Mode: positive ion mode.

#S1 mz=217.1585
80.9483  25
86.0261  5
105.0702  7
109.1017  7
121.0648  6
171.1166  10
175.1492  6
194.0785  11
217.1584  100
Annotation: Mass differences fit C2H2O to 175.1492, C2H6O to 171.1166. Tentative composition C15H21O+. RT = 279 s

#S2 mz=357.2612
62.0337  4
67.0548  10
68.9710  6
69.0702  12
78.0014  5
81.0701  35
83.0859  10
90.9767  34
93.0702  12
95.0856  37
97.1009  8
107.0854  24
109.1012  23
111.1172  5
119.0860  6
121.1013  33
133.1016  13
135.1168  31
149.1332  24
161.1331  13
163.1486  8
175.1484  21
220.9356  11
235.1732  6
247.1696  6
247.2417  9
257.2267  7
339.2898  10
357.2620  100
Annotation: [M+Na]+ of C18H38O5; a weak lead is 2-[2-[2-(2-decoxyethoxy)ethoxy]ethoxy]ethanol, CCCCCCCCCCOCCOCCOCCOCCO or something close to it. Class: Organooxygen compounds. This ion alone may not settle the call. Confidence 0.64. RT = 380 s

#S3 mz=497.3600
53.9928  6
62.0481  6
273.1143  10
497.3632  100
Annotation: The ion is C30H50NaO4+. This ion alone may not settle the call. RT = 349 s

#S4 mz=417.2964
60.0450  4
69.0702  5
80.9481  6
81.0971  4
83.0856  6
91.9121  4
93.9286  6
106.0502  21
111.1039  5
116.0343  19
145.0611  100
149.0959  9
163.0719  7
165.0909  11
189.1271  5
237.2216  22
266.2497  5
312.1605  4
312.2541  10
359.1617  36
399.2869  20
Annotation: Mass differences fit H2O to 399.2869. C21H41N2O6+; most likely C21H40N2O6 as [M+H]+. No structure assigned. A better scan would help confirm this. Confidence 0.79. RT = 362 s.
Possible structures for C21H40N2O6 [M+H]+ (probability): CCCCCCCCCCCCCC(O)CC(=O)NCC(=O)NC(CO)C(=O)O (in silico) (0.11) | CC(C)CCCCCCCCCCC(O)CC(=O)NCC(=O)NC(CO)C(=O)O (in silico) (0.04) | not listed (0.85)

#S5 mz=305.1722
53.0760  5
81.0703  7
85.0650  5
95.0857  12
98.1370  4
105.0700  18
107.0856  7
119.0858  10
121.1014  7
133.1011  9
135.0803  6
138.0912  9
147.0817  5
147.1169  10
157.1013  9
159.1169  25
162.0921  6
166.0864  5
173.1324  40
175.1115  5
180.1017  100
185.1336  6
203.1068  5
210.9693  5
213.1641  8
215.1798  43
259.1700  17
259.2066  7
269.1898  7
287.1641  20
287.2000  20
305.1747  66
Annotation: Tentative composition C18H25O4+. Confidence 0.79. RT = 251 s

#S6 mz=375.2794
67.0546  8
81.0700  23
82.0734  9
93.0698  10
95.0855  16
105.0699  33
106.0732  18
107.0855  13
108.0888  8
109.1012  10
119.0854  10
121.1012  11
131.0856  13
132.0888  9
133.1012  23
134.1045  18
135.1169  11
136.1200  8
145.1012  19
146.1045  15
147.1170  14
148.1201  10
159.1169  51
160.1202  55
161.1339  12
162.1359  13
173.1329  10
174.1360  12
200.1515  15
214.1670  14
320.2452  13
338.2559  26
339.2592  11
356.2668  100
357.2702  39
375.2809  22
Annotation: Fragments with one fitting formula: 159.1169 C12H15+, 145.1012 C11H13+, 133.1012 C10H13+, 105.0699 C8H9+, 81.0700 C6H9+. RT = 315 s

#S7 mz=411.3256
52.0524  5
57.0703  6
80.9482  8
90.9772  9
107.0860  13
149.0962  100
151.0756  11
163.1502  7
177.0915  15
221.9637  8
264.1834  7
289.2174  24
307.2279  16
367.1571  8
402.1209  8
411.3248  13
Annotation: C28H43O2+; most likely C28H42O2 as [M+H]+. No structure assigned. Class: Benzene and substituted derivatives. Confidence 0.80. RT = 410 s

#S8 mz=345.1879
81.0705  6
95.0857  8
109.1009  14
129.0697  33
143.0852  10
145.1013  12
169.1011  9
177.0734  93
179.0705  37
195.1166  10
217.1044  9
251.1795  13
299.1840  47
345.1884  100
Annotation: Mass differences fit CH2O2 to 299.1840. C21H29O2S+; most likely C21H28O2S as [M+H]+. No structure assigned. Class: Prenol lipids. Confidence 0.86. RT = 336 s

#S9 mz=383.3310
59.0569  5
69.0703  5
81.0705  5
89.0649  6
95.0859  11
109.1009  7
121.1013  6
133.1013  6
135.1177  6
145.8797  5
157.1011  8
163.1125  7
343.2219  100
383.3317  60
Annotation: The ion is C27H43O+. A better scan would help confirm this. Some main peaks are unassigned, so the spectrum may be mixed. RT = 429 s

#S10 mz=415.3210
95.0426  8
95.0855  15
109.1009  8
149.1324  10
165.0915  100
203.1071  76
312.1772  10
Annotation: Tentative composition C27H43O3+. Confidence 0.79. RT = 369 s

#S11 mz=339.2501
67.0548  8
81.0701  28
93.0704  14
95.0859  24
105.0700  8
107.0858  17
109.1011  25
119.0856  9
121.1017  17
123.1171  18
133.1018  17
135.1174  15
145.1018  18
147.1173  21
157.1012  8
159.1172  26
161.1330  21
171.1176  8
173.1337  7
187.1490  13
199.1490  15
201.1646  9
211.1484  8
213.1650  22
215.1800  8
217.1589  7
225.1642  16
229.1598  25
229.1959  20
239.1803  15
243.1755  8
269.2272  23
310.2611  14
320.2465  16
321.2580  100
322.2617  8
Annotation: Fragments with one fitting formula: 123.1171 C9H15+, 109.1011 C8H13+, 107.0858 C8H11+, 95.0859 C7H11+, 81.0701 C6H9+. RT = 323 s

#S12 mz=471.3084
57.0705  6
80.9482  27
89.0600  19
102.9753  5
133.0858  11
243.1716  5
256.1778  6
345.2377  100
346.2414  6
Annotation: Fragments with one fitting formula: 133.0858 C6H13O3+, 89.0600 C4H9O2+, 57.0705 C4H9+. RT = 419 s

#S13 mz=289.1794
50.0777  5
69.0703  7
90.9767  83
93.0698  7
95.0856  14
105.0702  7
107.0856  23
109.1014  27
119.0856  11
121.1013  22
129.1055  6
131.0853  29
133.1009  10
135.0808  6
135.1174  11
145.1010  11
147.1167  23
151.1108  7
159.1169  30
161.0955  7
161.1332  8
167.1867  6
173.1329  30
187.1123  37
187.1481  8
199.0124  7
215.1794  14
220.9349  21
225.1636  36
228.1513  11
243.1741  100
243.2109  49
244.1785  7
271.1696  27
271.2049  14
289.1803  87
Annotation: Mass differences fit H2O to 271.1696, CH2O2 to 243.1741, CH2O2 + H2O to 225.1636, C2H2O3 to 215.1794. C18H25O3+; most likely C18H24O3 as [M+H]+. No structure assigned. Confidence 0.70. RT = 281 s

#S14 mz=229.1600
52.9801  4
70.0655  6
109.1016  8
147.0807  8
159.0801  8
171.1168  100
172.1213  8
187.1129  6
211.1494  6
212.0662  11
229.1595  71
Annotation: Fragments with one fitting formula: 171.1168 C13H15+, 109.1016 C8H13+. RT = 273 s

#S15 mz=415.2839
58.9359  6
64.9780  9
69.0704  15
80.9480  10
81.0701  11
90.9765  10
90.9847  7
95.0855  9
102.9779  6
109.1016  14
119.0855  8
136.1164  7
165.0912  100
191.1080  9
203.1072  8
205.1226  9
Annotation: Tentatively 11'-Carboxy-alpha-tocotrienol, CC(=CCCC1(C)CCc2c(C)c(O)c(C)c(C)c2O1)CCC=C(C)CCC(=O)O (C26H38O4, [M+H]+). Class: Prenol lipids. Confidence 0.51. RT = 408 s.
Possible structures for C26H38O4 [M+H]+ (probability): 11'-Carboxy-alpha-tocotrienol, CC(=CCCC1(C)CCc2c(C)c(O)c(C)c(C)c2O1)CCC=C(C)CCC(=O)O (0.51) | not listed (0.49)

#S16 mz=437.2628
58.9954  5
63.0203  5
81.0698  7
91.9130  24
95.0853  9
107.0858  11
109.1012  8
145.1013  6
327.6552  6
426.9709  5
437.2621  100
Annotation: Fragments with one fitting formula: 145.1013 C11H13+, 109.1012 C8H13+, 107.0858 C8H11+, 95.0853 C7H11+, 81.0698 C6H9+. RT = 311 s

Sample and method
Sample origin: Rattus norvegicus
Mass spectrometer: Q Exactive
Study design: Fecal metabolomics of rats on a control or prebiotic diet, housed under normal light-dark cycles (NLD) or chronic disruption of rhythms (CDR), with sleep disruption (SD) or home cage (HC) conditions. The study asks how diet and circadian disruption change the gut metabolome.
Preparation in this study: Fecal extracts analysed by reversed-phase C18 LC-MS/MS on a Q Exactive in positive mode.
This injection: material: feces; setting: normal light-dark cycle; treatment: control diet
Dataset: ONR Primary - Rat - fecal
Repository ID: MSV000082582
